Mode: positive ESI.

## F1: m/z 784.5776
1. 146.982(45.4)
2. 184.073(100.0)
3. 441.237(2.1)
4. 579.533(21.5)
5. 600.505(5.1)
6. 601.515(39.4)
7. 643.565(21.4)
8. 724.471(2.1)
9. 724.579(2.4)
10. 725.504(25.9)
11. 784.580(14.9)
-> Tentative composition C42H84NNaO8P+. Confidence 0.63. tR 3564 s.
Peak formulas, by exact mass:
  784.580 = C42H84NNaO8P+ precursor
  601.515 = C37H70NaO4+ (C5H14NO4P lost)
  146.982 = C2H5NaO4P+

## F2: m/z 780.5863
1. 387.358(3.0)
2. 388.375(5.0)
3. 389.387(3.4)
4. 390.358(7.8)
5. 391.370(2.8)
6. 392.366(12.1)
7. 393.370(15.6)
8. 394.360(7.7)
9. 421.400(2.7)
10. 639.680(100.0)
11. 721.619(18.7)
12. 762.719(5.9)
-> Tentative composition C45H83NO7P+. A better scan would help confirm this. Much of the strong signal is not assigned to this ion. tR 3567 s.

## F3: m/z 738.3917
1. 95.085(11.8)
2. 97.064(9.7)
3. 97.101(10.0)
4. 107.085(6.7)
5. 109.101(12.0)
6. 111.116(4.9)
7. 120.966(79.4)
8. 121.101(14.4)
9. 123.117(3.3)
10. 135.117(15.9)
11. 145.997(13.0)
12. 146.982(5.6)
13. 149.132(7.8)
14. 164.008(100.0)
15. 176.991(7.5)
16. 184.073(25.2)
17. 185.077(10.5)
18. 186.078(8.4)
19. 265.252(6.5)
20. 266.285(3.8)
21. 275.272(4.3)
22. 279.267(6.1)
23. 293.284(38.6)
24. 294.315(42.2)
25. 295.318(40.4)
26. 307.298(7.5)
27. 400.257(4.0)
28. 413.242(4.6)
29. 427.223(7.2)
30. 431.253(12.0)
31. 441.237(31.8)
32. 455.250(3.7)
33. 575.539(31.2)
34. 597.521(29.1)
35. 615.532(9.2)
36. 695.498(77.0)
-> Low-mass fragments fit 149.132 C11H17+, 135.117 C10H15+, 121.101 C9H13+, 109.101 C8H13+, 107.085 C8H11+, 97.101 C7H13+, 97.064 C6H9O+, 95.085 C7H11+. No formula scored well. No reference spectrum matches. tR 3568 s.

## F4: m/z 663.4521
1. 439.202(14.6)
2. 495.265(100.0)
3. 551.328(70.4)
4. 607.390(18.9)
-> Likely Tris(2,4-di-tert-butylphenyl)phosphate, CC(C)(C)c1ccc(OP(=O)(Oc2ccc(C(C)(C)C)cc2C(C)(C)C)Oc2ccc(C(C)(C)C)cc2C(C)(C)C)c(C(C)(C)C)c1 or a close isomer (C42H63O4P, [M+H]+). Confidence 0.75. tR 3579 s.
Ranked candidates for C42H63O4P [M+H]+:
  Tris(2,4-di-tert-butylphenyl)phosphate, CC(C)(C)c1ccc(OP(=O)(Oc2ccc(C(C)(C)C)cc2C(C)(C)C)Oc2ccc(C(C)(C)C)cc2C(C)(C)C)c(C(C)(C)C)c1: 0.40
  tris(3,5-ditert-butylphenyl) phosphate, CC(C)(C)c1cc(OP(=O)(Oc2cc(C(C)(C)C)cc(C(C)(C)C)c2)Oc2cc(C(C)(C)C)cc(C(C)(C)C)c2)cc(C(C)(C)C)c1: 0.04
  something else: 0.56
Peak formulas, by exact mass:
  607.390 = C38H56O4P+ (C4H8 lost)
  551.328 = C34H48O4P+ (C8H16 lost)
  495.265 = C30H40O4P+ (C12H24 lost)
  439.202 = C26H32O4P+

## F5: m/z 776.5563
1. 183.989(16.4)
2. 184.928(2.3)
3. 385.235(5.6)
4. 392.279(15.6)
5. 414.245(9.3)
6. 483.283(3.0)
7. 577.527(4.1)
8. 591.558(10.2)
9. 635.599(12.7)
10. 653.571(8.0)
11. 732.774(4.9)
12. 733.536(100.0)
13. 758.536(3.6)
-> Tentative composition C45H79NO7P+. A better scan would help confirm this. tR 3581 s.

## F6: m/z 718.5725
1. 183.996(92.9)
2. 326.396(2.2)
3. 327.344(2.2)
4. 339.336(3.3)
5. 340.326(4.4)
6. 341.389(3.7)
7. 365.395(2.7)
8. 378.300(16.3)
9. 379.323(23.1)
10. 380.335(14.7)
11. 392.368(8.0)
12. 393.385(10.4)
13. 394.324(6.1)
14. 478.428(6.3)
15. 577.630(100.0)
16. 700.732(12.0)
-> The ion is C40H81NO7P+. A better scan would help confirm this. tR 3582 s.

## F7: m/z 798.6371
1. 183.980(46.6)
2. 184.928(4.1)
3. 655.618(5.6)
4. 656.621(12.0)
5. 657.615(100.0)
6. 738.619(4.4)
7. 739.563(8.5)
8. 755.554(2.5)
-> Tentative composition C46H89NO7P+. A better scan would help confirm this. Confidence 0.55. tR 3583 s.
Peak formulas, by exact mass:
  739.563 = C43H80O7P+ (C3H9N lost)
  657.615 = C44H81O3+ (C2H8NO4P lost)

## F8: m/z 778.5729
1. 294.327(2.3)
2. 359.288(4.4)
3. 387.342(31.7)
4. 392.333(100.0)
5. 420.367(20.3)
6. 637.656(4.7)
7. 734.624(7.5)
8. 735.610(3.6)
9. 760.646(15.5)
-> The ion is C45H81NO7P+. A better scan would help confirm this. tR 3585 s.

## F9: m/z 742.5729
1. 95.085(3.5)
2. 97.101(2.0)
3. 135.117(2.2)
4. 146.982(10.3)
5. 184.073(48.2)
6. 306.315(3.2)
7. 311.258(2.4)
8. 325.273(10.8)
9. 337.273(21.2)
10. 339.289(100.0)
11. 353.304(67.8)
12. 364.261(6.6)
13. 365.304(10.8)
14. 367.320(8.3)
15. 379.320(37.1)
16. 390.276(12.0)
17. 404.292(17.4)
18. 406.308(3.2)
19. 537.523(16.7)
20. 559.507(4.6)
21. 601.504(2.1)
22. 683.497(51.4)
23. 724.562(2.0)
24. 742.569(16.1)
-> Tentative composition C42H81NO7P+. tR 3586 s.
Peak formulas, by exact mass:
  742.569 = C42H81NO7P+ precursor
  559.507 = C37H67O3+ (C5H14NO4P lost)
  537.523 = C35H69O3+
  404.292 = C21H43NO4P+
  390.276 = C20H41NO4P+
  379.320 = C24H43O3+
  367.320 = C23H43O3+
  365.304 = C23H41O3+
  364.261 = C18H39NO4P+
  353.304 = C22H41O3+
  339.289 = C21H39O3+
  337.273 = C21H37O3+
  325.273 = C20H37O3+
  184.073 = C5H15NO4P+

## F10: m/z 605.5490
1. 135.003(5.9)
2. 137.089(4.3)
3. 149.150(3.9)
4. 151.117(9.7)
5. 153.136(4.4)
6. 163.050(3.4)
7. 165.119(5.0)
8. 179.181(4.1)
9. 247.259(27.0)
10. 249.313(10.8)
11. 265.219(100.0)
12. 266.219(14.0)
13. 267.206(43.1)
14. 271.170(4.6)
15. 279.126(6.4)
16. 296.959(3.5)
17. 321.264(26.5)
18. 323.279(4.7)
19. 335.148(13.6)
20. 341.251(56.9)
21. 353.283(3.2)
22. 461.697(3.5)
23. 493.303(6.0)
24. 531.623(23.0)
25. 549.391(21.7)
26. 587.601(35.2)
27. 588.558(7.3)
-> Tentative composition C39H73O4+. tR 3604 s.

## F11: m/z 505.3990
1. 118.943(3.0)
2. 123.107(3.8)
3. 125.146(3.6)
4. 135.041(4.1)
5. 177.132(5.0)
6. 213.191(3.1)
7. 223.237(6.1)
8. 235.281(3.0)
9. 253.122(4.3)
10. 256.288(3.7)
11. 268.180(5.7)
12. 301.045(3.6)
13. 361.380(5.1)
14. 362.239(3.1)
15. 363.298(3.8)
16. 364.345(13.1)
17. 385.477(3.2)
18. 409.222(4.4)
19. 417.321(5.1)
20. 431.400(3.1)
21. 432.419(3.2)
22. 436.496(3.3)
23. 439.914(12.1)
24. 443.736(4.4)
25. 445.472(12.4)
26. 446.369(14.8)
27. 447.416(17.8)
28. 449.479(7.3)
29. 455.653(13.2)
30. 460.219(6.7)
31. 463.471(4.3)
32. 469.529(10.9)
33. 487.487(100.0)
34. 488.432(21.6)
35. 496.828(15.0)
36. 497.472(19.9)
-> Tentative composition C30H53N2O4+. A better scan would help confirm this. tR 3612 s.

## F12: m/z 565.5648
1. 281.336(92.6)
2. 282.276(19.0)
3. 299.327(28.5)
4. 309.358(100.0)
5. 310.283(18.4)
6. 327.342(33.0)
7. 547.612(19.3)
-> The ion is C36H73N2O2+. A better scan would help confirm this. Much of the strong signal is not assigned to this ion. tR 3616 s.

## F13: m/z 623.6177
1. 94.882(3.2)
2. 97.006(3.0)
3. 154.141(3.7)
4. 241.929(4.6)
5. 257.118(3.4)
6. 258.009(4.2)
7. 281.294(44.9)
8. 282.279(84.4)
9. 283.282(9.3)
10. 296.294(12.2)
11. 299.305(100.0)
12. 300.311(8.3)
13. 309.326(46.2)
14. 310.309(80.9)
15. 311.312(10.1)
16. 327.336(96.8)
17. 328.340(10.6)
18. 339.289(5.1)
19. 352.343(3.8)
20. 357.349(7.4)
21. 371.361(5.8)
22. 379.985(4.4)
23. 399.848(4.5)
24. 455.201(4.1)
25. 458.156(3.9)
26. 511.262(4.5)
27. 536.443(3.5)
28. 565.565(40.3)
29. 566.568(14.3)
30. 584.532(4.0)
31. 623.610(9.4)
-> Tentative composition C38H79N4O2+. A better scan would help confirm this. Confidence 0.70. tR 3616 s.
Ranked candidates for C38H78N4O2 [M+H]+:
  CCCCCCCCCCCCCCCC(=O)NCCNCCNCCNC(=O)CCCCCCCCCCCCCCC: 0.27
  something else: 0.73
Peak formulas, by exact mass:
  565.565 = C36H73N2O2+ (C2H6N2 lost)
  371.361 = C22H47N2O2+
  327.336 = C20H43N2O+
  310.309 = C20H40NO+
  309.326 = C20H41N2+
  299.305 = C18H39N2O+
  296.294 = C19H38NO+
  282.279 = C18H36NO+
  281.294 = C18H37N2+

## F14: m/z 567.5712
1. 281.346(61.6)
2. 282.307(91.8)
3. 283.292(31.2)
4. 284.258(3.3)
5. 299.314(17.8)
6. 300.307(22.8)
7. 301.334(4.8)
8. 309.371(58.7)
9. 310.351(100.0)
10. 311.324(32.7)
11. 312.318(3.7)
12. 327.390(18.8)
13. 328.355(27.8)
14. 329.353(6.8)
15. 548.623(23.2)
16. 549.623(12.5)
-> Tentative composition C36H73N2O2+. The selected precursor is its M+2 isotope peak. tR 3621 s.

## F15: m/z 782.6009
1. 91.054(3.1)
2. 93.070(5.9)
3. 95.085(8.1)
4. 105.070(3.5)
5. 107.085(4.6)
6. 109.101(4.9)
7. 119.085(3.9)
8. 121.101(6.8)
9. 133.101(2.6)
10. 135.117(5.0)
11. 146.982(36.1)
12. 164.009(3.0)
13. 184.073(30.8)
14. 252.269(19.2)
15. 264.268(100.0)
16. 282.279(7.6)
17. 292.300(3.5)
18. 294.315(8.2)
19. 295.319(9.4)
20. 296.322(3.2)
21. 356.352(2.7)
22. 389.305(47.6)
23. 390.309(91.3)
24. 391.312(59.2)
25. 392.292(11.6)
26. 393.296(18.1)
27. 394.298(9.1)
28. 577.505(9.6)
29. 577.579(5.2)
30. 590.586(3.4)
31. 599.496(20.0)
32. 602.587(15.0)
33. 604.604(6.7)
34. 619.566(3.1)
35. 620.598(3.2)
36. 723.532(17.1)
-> Tentatively the lipid PE 40:2 (C45H86NO8P, [M+H-H2O]+). A better scan would help confirm this. Confidence 0.61. tR 3621 s.
Peak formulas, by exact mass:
  723.532 = C42H76O7P+ (C3H9N lost)
  604.604 = C40H78NO2+ (C5H7O5P lost)
  602.587 = C40H76NO2+ (C5H9O5P lost)
  392.292 = C20H43NO4P+
  389.305 = C25H41O3+
  294.315 = C20H40N+
  282.279 = C18H36NO+
  264.268 = C18H34N+
  252.269 = C17H34N+
  184.073 = C5H15NO4P+
  135.117 = C10H15+
  121.101 = C9H13+
  109.101 = C8H13+
  107.085 = C8H11+
  95.085 = C7H11+
  93.070 = C7H9+

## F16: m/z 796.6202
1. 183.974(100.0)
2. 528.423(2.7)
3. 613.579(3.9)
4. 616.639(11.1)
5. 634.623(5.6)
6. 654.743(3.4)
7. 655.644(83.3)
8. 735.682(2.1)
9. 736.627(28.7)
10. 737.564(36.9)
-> Tentative composition C44H88NNaO7P+. A better scan would help confirm this. Confidence 0.51. tR 3625 s.
Peak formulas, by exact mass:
  616.639 = C42H82NO+ (C2H6NaO6P lost)

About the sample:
Organism or sample type: Homo sapiens
Mass spectrometer: LTQ Orbitrap Velos
Sample: treatment: MERS-CoV delta35 mutant infection; time: 3 hours; material: Calu-3 2B4 cells; method: lipidomics, positive mode
Project: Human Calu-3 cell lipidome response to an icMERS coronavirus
